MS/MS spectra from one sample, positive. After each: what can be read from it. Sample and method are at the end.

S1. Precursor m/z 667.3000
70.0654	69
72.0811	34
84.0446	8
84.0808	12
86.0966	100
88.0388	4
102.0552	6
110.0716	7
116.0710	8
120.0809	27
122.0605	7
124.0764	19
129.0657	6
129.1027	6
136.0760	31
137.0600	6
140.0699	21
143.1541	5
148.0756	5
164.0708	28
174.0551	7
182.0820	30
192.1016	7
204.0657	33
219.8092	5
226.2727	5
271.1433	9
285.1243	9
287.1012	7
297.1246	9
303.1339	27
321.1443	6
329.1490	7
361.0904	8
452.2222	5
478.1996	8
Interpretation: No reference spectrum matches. No confident formula. Low-mass fragments fit 143.1541 C8H19N2+, 120.0809 C8H10N+, 116.0710 C5H10NO2+, 102.0552 C4H8NO2+, 86.0966 C5H12N+, 84.0808 C5H10N+, 84.0446 C4H6NO+, 72.0811 C4H10N+, 70.0654 C4H8N+. Often a marker: 120.0809 (phenylalanine immonium), 86.0966 (leucine or isoleucine immonium), 70.0654 (proline immonium); isomers are possible. Retention time: 178 s.

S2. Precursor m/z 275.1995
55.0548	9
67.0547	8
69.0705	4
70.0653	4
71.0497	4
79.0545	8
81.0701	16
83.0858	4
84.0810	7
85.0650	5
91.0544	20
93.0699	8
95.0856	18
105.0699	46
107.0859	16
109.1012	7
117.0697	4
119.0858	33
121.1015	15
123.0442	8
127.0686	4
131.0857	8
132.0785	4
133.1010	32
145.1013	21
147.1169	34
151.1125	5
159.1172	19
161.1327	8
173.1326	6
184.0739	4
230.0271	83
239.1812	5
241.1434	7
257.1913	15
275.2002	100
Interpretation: Ion formula C18H27O2+; adduct and structure open. Confidence 1.00. Retention time: 190 s.
Assigned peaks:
- 275.2002 precursor
- 257.1913 C18H25O+ (H2O lost)
- 239.1812 C18H23+ (2 H2O lost)
- 173.1326 C13H17+
- 161.1327 C12H17+
- 159.1172 C12H15+
- 151.1125 C10H15O+
- 147.1169 C11H15+
- 145.1013 C11H13+
- 133.1010 C10H13+
- 131.0857 C10H11+
- 123.0442 C7H7O2+
- 121.1015 C9H13+
- 119.0858 C9H11+
- 117.0697 C9H9+
- 109.1012 C8H13+
- 107.0859 C8H11+
- 105.0699 C8H9+
- 95.0856 C7H11+
- 93.0699 C7H9+
- 91.0544 C7H7+
- 85.0650 C5H9O+
- 83.0858 C6H11+
- 81.0701 C6H9+
- 79.0545 C6H7+
- 71.0497 C4H7O+
- 69.0705 C5H9+
- 67.0547 C5H7+
- 55.0548 C4H7+

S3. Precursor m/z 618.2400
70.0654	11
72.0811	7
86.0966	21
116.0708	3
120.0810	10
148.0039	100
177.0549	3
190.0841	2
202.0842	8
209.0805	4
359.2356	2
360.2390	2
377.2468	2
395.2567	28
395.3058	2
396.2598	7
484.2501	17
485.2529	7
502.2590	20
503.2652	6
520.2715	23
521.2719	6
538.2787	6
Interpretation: Tentatively 3-Sulfocholyltaurine, CC(CCC(=O)NCCS(=O)(=O)O)C1CCC2C3C(O)CC4CC(OS(=O)(=O)O)CCC4(C)C3CC(O)C12C or a related isomer (C26H45NO10S2, [M+Na]+). Class: Steroids and steroid derivatives. Confidence 0.51. Retention time: 195 s.
Assigned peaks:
- 538.2787 C26H45NNaO7S+ (SO3 lost)
- 520.2715 C26H43NNaO6S+ (H2O4S lost)
- 209.0805 C11H13O4+
- 202.0842 C10H13NNaO2+
- 120.0810 C8H10N+
- 86.0966 C5H12N+
- 72.0811 C4H10N+
- 70.0654 C4H8N+
Ranked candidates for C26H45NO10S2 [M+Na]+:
- 3-Sulfocholyltaurine, CC(CCC(=O)NCCS(=O)(=O)O)C1CCC2C3C(O)CC4CC(OS(=O)(=O)O)CCC4(C)C3CC(O)C12C, p=0.13
- CC(CCC(=O)NCCS(=O)(=O)O)C1CCC2C3C(OS(=O)(=O)O)CC4CC(O)CCC4(C)C3CC(O)C12C, p=0.09
- CC(CCC(=O)NCCS(=O)(=O)O)C1CCC2C3C(OS(=O)(=O)O)C(O)C4CC(O)CCC4(C)C3CCC12C, p=0.07
- not listed, p=0.71

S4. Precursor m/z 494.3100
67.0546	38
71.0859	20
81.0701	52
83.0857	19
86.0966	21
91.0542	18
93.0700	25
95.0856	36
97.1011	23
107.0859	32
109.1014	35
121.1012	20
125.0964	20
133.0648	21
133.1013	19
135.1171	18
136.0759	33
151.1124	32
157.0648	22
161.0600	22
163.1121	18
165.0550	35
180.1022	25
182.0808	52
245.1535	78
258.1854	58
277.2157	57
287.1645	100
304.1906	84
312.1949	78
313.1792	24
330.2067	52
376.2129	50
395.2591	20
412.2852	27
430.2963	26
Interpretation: C27H44NO7+; most likely C27H43NO7 as [M+H]+. No structure assigned. Confidence 0.86. Retention time: 213 s.
Assigned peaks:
- 430.2963 C26H40NO4+ (CH2O2 + H2O lost)
- 412.2852 C26H38NO3+ (CH6O4 lost)
- 395.2591 C26H35O3+ (CH9NO4 lost)
- 376.2129 C21H30NO5+
- 330.2067 C20H28NO3+
- 304.1906 C18H26NO3+
- 287.1645 C18H23O3+
- 277.2157 C18H29O2+
- 258.1854 C17H24NO+
- 245.1535 C16H21O2+
- 182.0808 C9H12NO3+
- 180.1022 C10H14NO2+
- 165.0550 C9H9O3+
- 163.1121 C11H15O+
- 161.0600 C10H9O2+
- 157.0648 C11H9O+
- 151.1124 C10H15O+
- 136.0759 C8H10NO+
- 135.1171 C10H15+
- 133.1013 C10H13+
- 133.0648 C9H9O+
- 125.0964 C8H13O+
- 121.1012 C9H13+
- 109.1014 C8H13+
- 107.0859 C8H11+
- 97.1011 C7H13+
- 95.0856 C7H11+
- 93.0700 C7H9+
- 91.0542 C7H7+
- 86.0966 C5H12N+
- 83.0857 C6H11+
- 81.0701 C6H9+
- 71.0859 C5H11+
- 67.0546 C5H7+

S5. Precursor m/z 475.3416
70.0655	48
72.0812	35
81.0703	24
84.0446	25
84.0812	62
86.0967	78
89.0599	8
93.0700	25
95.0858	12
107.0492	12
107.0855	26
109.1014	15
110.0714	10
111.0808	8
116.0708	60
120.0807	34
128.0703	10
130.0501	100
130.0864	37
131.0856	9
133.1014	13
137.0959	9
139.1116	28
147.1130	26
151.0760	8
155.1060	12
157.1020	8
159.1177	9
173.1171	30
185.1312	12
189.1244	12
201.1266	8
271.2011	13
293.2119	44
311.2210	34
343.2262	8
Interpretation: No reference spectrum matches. No confident formula. Low-mass fragments fit 159.1177 C12H15+, 157.1020 C12H13+, 133.1014 C10H13+, 131.0856 C10H11+, 130.0501 C5H8NO3+, 120.0807 C8H10N+, 116.0708 C5H10NO2+, 109.1014 C8H13+, 107.0855 C8H11+, 95.0858 C7H11+, 93.0700 C7H9+, 89.0599 C4H9O2+, 86.0967 C5H12N+, 84.0812 C5H10N+, 84.0446 C4H6NO+, 81.0703 C6H9+, 72.0812 C4H10N+, 70.0655 C4H8N+. Often a marker: 120.0807 (phenylalanine immonium), 86.0967 (leucine or isoleucine immonium), 84.0812 (lysine or pipecolate immonium); isomers are possible. Retention time: 183 s.

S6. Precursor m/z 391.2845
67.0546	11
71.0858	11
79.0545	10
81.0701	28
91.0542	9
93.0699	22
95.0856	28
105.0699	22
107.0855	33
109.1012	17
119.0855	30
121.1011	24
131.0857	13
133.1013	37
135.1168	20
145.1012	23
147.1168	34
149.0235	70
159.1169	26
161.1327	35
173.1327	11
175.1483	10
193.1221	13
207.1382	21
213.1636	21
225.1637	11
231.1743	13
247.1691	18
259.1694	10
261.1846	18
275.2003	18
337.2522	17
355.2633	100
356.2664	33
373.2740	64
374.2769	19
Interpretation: Ion formula C24H39O4+; adduct and structure open. A better scan would help confirm this. Confidence 0.97. Retention time: 225 s.
Assigned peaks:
- 373.2740 C24H37O3+ (H2O lost)
- 355.2633 C24H35O2+ (2 H2O lost)
- 337.2522 C24H33O+ (3 H2O lost)
- 275.2003 C18H27O2+
- 261.1846 C17H25O2+
- 259.1694 C17H23O2+
- 247.1691 C16H23O2+
- 231.1743 C16H23O+
- 213.1636 C16H21+
- 207.1382 C13H19O2+
- 193.1221 C12H17O2+
- 175.1483 C13H19+
- 173.1327 C13H17+
- 161.1327 C12H17+
- 159.1169 C12H15+
- 149.0235 C8H5O3+
- 147.1168 C11H15+
- 145.1012 C11H13+
- 135.1168 C10H15+
- 133.1013 C10H13+
- 131.0857 C10H11+
- 121.1011 C9H13+
- 119.0855 C9H11+
- 109.1012 C8H13+
- 107.0855 C8H11+
- 105.0699 C8H9+
- 95.0856 C7H11+
- 93.0699 C7H9+
- 91.0542 C7H7+
- 81.0701 C6H9+
- 79.0545 C6H7+
- 71.0858 C5H11+
- 67.0546 C5H7+

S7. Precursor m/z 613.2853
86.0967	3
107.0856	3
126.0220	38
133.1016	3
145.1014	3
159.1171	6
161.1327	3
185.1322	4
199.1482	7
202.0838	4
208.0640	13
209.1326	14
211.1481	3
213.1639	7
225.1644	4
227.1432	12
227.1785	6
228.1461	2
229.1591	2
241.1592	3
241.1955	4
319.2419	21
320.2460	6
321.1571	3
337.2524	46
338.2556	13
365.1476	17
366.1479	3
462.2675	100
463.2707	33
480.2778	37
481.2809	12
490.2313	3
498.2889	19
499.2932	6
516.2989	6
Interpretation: Tentatively 3-Sulfocholyltaurine, CC(CCC(=O)NCCS(=O)(=O)O)C1CCC2C3C(O)CC4CC(OS(=O)(=O)O)CCC4(C)C3CC(O)C12C or a related isomer (C26H45NO10S2, [M+NH4]+). Confidence 0.52. Retention time: 195 s.
Assigned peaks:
- 516.2989 C26H46NO7S+ (H3NO3S lost)
- 498.2889 C23H48NO6S2+
- 365.1476 C16H29O5S2+
- 227.1785 C17H23+
- 227.1432 C16H19O+
- 213.1639 C16H21+
- 208.0640 C7H14NO4S+
- 199.1482 C15H19+
- 159.1171 C12H15+
- 126.0220 C2H8NO3S+
Ranked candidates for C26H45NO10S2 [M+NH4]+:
- 3-Sulfocholyltaurine, CC(CCC(=O)NCCS(=O)(=O)O)C1CCC2C3C(O)CC4CC(OS(=O)(=O)O)CCC4(C)C3CC(O)C12C, p=0.28
- CC(CCC(=O)NCCS(=O)(=O)O)C1CCC2C3C(OS(=O)(=O)O)CC4CC(O)CCC4(C)C3CC(O)C12C, p=0.14
- CC(CCC(=O)NCCS(=O)(=O)O)C1CCC2C3C(O)CC4CC(O)CCC4(C)C3CC(OS(=O)(=O)O)C12C (in silico), p=0.03
- not listed, p=0.55

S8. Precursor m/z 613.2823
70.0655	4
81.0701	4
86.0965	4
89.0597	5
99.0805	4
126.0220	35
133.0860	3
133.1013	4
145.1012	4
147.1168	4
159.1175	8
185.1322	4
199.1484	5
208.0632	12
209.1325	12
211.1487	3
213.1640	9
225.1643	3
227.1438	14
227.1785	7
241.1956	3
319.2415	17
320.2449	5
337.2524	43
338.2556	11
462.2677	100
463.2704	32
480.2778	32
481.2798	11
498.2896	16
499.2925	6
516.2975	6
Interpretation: Tentatively 3-Sulfocholyltaurine, CC(CCC(=O)NCCS(=O)(=O)O)C1CCC2C3C(O)CC4CC(OS(=O)(=O)O)CCC4(C)C3CC(O)C12C or a related isomer (C26H45NO10S2, [M+NH4]+). Confidence 0.52. Retention time: 206 s.
Assigned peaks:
- 516.2975 C26H46NO7S+ (H3NO3S lost)
- 498.2896 C23H48NO6S2+
- 227.1785 C17H23+
- 227.1438 C16H19O+
- 213.1640 C16H21+
- 208.0632 C7H14NO4S+
- 199.1484 C15H19+
- 185.1322 C14H17+
- 159.1175 C12H15+
- 133.1013 C10H13+
- 126.0220 C2H8NO3S+
- 89.0597 C4H9O2+
Ranked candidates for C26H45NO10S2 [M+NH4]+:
- 3-Sulfocholyltaurine, CC(CCC(=O)NCCS(=O)(=O)O)C1CCC2C3C(O)CC4CC(OS(=O)(=O)O)CCC4(C)C3CC(O)C12C, p=0.28
- CC(CCC(=O)NCCS(=O)(=O)O)C1CCC2C3C(OS(=O)(=O)O)CC4CC(O)CCC4(C)C3CC(O)C12C, p=0.14
- CC(CCC(=O)NCCS(=O)(=O)O)C1CCC2C3C(O)CC4CC(O)CCC4(C)C3CC(OS(=O)(=O)O)C12C (in silico), p=0.03
- not listed, p=0.55

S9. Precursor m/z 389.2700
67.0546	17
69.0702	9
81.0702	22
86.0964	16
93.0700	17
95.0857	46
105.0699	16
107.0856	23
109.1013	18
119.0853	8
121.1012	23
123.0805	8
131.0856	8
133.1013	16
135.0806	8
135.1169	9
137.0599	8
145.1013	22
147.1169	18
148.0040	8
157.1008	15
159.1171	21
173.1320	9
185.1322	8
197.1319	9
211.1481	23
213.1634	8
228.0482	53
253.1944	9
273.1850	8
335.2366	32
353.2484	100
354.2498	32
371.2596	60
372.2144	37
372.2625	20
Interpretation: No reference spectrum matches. No confident formula. Precursor loses H2O to 371.2596, 2 H2O to 353.2484, 3 H2O to 335.2366. Low-mass fragments fit 159.1171 C12H15+, 147.1169 C11H15+, 145.1013 C11H13+, 135.1169 C10H15+, 133.1013 C10H13+, 131.0856 C10H11+, 121.1012 C9H13+, 119.0853 C9H11+, 109.1013 C8H13+, 107.0856 C8H11+, 105.0699 C8H9+, 95.0857 C7H11+, 93.0700 C7H9+, 86.0964 C5H12N+, 81.0702 C6H9+, 69.0702 C5H9+, 67.0546 C5H7+. Often a marker: 86.0964 (leucine or isoleucine immonium); isomers are possible. Retention time: 212 s.

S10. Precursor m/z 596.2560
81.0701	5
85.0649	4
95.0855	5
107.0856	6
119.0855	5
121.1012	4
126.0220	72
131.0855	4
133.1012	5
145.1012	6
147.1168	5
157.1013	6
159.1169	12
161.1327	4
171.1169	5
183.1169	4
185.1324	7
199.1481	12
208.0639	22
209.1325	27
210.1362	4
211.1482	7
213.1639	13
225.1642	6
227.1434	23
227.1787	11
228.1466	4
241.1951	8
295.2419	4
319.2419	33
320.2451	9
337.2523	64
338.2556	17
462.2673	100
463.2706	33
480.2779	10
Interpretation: Tentatively 3-Sulfocholyltaurine, CC(CCC(=O)NCCS(=O)(=O)O)C1CCC2C3C(O)CC4CC(OS(=O)(=O)O)CCC4(C)C3CC(O)C12C or a related isomer (C26H45NO10S2, [M+H]+). Confidence 0.52. Retention time: 184 s.
Assigned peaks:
- 337.2523 C24H33O+
- 319.2419 C24H31+
- 295.2419 C22H31+
- 241.1951 C18H25+
- 227.1787 C17H23+
- 227.1434 C16H19O+
- 225.1642 C17H21+
- 213.1639 C16H21+
- 211.1482 C16H19+
- 209.1325 C16H17+
- 208.0639 C7H14NO4S+
- 199.1481 C15H19+
- 185.1324 C14H17+
- 183.1169 C14H15+
- 171.1169 C13H15+
- 161.1327 C12H17+
- 159.1169 C12H15+
- 157.1013 C12H13+
- 147.1168 C11H15+
- 145.1012 C11H13+
- 133.1012 C10H13+
- 131.0855 C10H11+
- 126.0220 C2H8NO3S+
- 121.1012 C9H13+
- 119.0855 C9H11+
- 107.0856 C8H11+
- 95.0855 C7H11+
- 85.0649 C5H9O+
- 81.0701 C6H9+
Ranked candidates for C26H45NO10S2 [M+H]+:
- 3-Sulfocholyltaurine, CC(CCC(=O)NCCS(=O)(=O)O)C1CCC2C3C(O)CC4CC(OS(=O)(=O)O)CCC4(C)C3CC(O)C12C, p=0.40
- CC(CCC(=O)NCCS(=O)(=O)O)C1CCC2C3C(OS(=O)(=O)O)CC4CC(O)CCC4(C)C3CC(O)C12C, p=0.13
- CC(CCC(=O)NCCS(=O)(=O)O)C1CCC2C3C(OS(=O)(=O)O)C(O)C4CC(O)CCC4(C)C3CCC12C, p=0.06
- not listed, p=0.41

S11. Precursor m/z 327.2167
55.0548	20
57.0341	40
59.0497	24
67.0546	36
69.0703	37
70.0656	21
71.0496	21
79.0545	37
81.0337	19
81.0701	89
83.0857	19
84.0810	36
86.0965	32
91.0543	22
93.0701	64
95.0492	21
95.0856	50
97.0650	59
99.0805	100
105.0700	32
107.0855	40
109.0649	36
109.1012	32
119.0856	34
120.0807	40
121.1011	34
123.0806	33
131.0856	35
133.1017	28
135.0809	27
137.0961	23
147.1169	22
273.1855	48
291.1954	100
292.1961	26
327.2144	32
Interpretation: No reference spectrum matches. No confident formula. Precursor loses 2 H2O to 291.1954, 3 H2O to 273.1855. Low-mass fragments fit 147.1169 C11H15+, 133.1017 C10H13+, 131.0856 C10H11+, 121.1011 C9H13+, 120.0807 C8H10N+, 119.0856 C9H11+, 109.1012 C8H13+, 107.0855 C8H11+, 105.0700 C8H9+, 95.0856 C7H11+, 93.0701 C7H9+, 91.0543 C7H7+, 86.0965 C5H12N+, 84.0810 C5H10N+, 83.0857 C6H11+, 81.0701 C6H9+, 79.0545 C6H7+, 70.0656 C4H8N+, 69.0703 C5H9+, 67.0546 C5H7+, 59.0497 C3H7O+, 57.0341 C3H5O+, 55.0548 C4H7+. Often a marker: 120.0807 (phenylalanine immonium), 91.0543 (benzyl or tropylium), 86.0965 (leucine or isoleucine immonium); isomers are possible. Retention time: 176 s.

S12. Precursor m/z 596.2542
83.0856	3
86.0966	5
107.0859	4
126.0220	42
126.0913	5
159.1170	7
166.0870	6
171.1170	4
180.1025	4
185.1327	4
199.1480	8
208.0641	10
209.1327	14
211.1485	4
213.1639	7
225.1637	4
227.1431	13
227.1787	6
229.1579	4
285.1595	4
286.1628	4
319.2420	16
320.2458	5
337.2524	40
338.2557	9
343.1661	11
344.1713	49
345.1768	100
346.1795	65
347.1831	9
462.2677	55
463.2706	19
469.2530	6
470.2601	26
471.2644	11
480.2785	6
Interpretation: Best ion formula, uncertain: C26H46NO10S2+. Confidence 0.52. Retention time: 194 s.
Assigned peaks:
- 345.1768 C13H29O10+
- 337.2524 C24H33O+
- 319.2420 C24H31+
- 227.1787 C17H23+
- 227.1431 C16H19O+
- 213.1639 C16H21+
- 211.1485 C16H19+
- 209.1327 C16H17+
- 208.0641 C7H14NO4S+
- 199.1480 C15H19+
- 180.1025 C10H14NO2+
- 166.0870 C9H12NO2+
- 159.1170 C12H15+
- 126.0913 C7H12NO+
- 126.0220 C2H8NO3S+
- 107.0859 C8H11+
- 86.0966 C5H12N+
Ranked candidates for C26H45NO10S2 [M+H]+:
- 3-Sulfocholyltaurine, CC(CCC(=O)NCCS(=O)(=O)O)C1CCC2C3C(O)CC4CC(OS(=O)(=O)O)CCC4(C)C3CC(O)C12C, p=0.35
- not listed, p=0.65

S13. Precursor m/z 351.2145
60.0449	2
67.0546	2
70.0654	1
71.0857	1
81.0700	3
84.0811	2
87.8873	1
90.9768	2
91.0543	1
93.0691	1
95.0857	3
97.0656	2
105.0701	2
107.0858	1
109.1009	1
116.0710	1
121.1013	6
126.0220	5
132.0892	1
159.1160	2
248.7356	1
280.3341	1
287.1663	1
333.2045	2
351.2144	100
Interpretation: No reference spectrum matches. No confident formula. Precursor loses H2O to 333.2045. Low-mass fragments fit 121.1013 C9H13+, 116.0710 C5H10NO2+, 109.1009 C8H13+, 107.0858 C8H11+, 105.0701 C8H9+, 97.0656 C6H9O+, 95.0857 C7H11+, 91.0543 C7H7+, 84.0811 C5H10N+, 81.0700 C6H9+, 71.0857 C5H11+, 70.0654 C4H8N+, 67.0546 C5H7+, 60.0449 C2H6NO+. Often a marker: 91.0543 (benzyl or tropylium), 84.0811 (lysine or pipecolate immonium), 70.0654 (proline immonium); isomers are possible. Retention time: 216 s.

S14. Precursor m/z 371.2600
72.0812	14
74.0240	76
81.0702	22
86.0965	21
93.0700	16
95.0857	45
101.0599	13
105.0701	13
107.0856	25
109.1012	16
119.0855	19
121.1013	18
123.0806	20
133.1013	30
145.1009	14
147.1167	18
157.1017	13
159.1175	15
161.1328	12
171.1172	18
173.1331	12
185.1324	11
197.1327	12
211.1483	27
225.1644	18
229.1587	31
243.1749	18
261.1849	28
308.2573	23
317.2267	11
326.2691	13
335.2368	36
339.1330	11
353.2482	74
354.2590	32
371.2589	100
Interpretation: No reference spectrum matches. No confident formula. Precursor loses H2O to 353.2482, 3 H2O to 317.2267. Low-mass fragments fit 173.1331 C13H17+, 171.1172 C13H15+, 161.1328 C12H17+, 159.1175 C12H15+, 157.1017 C12H13+, 147.1167 C11H15+, 145.1009 C11H13+, 133.1013 C10H13+, 121.1013 C9H13+, 119.0855 C9H11+, 109.1012 C8H13+, 107.0856 C8H11+, 105.0701 C8H9+, 95.0857 C7H11+, 93.0700 C7H9+, 86.0965 C5H12N+, 81.0702 C6H9+, 74.0240 C2H4NO2+, 72.0812 C4H10N+. Often a marker: 86.0965 (leucine or isoleucine immonium); isomers are possible. Retention time: 211 s.

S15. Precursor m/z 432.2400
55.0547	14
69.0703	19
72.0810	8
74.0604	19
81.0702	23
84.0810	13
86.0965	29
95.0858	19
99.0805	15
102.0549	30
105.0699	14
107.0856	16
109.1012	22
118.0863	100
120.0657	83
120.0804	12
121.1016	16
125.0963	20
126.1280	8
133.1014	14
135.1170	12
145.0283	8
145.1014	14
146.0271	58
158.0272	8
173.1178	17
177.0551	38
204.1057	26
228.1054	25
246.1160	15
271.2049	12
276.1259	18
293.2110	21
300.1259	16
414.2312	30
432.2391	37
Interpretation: Best ion formula, uncertain: C21H38NO6S+. A better scan would help confirm this. Confidence 0.75. Retention time: 204 s.
Assigned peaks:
- 432.2391 precursor
- 414.2312 C21H36NO5S+ (H2O lost)
- 300.1259 C14H22NO4S+
- 293.2110 C18H29O3+
- 276.1259 C12H22NO4S+
- 271.2049 C19H27O+
- 246.1160 C11H20NO3S+
- 228.1054 C11H18NO2S+
- 204.1057 C9H18NO2S+
- 177.0551 C10H9O3+
- 173.1178 C9H17O3+
- 158.0272 C6H8NO2S+
- 146.0271 C5H8NO2S+
- 145.1014 C11H13+
- 145.0283 C9H5O2+
- 135.1170 C10H15+
- 133.1014 C10H13+
- 126.1280 C8H16N+
- 125.0963 C8H13O+
- 121.1016 C9H13+
- 120.0804 C8H10N+
- 120.0657 C4H10NO3+
- 118.0863 C5H12NO2+
- 109.1012 C8H13+
- 107.0856 C8H11+
- 105.0699 C8H9+
- 102.0549 C4H8NO2+
- 99.0805 C6H11O+
- 95.0858 C7H11+
- 86.0965 C5H12N+
- 84.0810 C5H10N+
- 81.0702 C6H9+
- 74.0604 C3H8NO+
- 72.0810 C4H10N+
- 69.0703 C5H9+
- 55.0547 C4H7+

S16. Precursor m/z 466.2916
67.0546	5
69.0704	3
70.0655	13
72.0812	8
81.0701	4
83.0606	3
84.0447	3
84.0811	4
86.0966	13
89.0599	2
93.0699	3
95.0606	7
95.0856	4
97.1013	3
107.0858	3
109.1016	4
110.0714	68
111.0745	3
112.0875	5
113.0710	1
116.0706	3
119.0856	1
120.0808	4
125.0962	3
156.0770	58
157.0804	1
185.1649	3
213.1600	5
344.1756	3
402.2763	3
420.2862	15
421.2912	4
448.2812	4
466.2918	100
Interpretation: Best ion formula, uncertain: C24H40N3O6+. Confidence 0.53. Retention time: 177 s.
Assigned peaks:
- 466.2918 precursor
- 448.2812 C24H38N3O5+ (H2O lost)
- 420.2862 C23H38N3O4+ (CH2O2 lost)
- 213.1600 C11H21N2O2+
- 185.1649 C10H21N2O+
- 156.0770 C6H10N3O2+
- 125.0962 C8H13O+
- 120.0808 C8H10N+
- 112.0875 C5H10N3+
- 110.0714 C5H8N3+
- 109.1016 C8H13+
- 97.1013 C7H13+
- 95.0856 C7H11+
- 95.0606 C5H7N2+
- 93.0699 C7H9+
- 86.0966 C5H12N+
- 84.0811 C5H10N+
- 83.0606 C4H7N2+
- 81.0701 C6H9+
- 72.0812 C4H10N+
- 70.0655 C4H8N+
- 67.0546 C5H7+

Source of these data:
Organism or sample type: Mus musculus
MS platform: Q Exactive
Preparation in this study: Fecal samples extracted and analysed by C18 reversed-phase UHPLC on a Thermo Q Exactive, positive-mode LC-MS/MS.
Sample: method: C18 RP UHPLC, Q Exactive, positive mode; treatment: sleep disruption; latitude and longitude as deposited: 42.06 N, 87.67 W; material: feces; medium: regular chow diet; time: day 2 of sleep disruption; strain: C57BL/6N
Study: ONR MouseStudy
